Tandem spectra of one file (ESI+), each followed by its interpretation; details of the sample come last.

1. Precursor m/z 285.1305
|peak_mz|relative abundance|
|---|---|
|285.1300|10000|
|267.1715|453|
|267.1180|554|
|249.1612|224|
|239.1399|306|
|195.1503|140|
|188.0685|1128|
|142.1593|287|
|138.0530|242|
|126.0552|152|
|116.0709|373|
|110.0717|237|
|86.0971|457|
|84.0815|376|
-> By mass alone: 116.0709 C5H10NO2+, 84.0815 C5H10N+. tR 3.2 min.

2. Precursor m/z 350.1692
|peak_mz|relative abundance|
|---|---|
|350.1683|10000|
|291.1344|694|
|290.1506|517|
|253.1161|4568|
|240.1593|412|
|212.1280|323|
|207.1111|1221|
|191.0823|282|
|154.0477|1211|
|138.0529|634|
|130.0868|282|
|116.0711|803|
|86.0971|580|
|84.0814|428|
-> Ion formula probably C15H25N3NaO5+. A better scan would help confirm this. tR 3.2 min.
Annotated peaks: 84.0814 C5H10N+; 86.0971 C5H12N+; 116.0711 C5H10NO2+; 130.0868 C6H12NO2+; 138.0529 C5H9NNaO2+; 154.0477 C5H9NNaO3+; 191.0823 C10H11N2O2+; 207.1111 C9H16N2NaO2+; 212.1280 C11H18NO3+; 240.1593 C13H22NO3+; 253.1161 C10H18N2NaO4+ loss of C5H7NO; 290.1506 C15H20N3O3+ loss of H5NaO2; 291.1344 C15H19N2O4+ loss of H6NNaO; 350.1683 precursor

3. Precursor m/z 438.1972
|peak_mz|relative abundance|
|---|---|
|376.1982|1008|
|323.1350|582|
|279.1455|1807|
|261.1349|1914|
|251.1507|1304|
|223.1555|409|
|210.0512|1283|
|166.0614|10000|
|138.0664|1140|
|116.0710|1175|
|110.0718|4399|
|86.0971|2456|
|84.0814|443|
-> Ion C19H28N5O7+, likely [M+H]+ of C19H27N5O7; structure open. Class: Carboxylic acids and derivatives. tR 3.2 min.
Annotated peaks: 84.0814 C5H10N+; 86.0971 C5H12N+; 110.0718 C5H8N3+; 116.0710 C5H10NO2+; 138.0664 C6H8N3O+; 166.0614 C7H8N3O2+; 210.0512 C8H8N3O4+; 323.1350 C14H19N4O5+; 376.1982 C18H26N5O4+ loss of CH2O3

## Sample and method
Sample origin: Mus musculus
MS platform: Q Exactive
Study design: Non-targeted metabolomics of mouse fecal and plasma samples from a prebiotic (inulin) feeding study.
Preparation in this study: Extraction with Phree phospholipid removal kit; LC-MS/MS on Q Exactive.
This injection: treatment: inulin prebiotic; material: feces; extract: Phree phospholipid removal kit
Data set: Plasma and Fecal Samples
MassIVE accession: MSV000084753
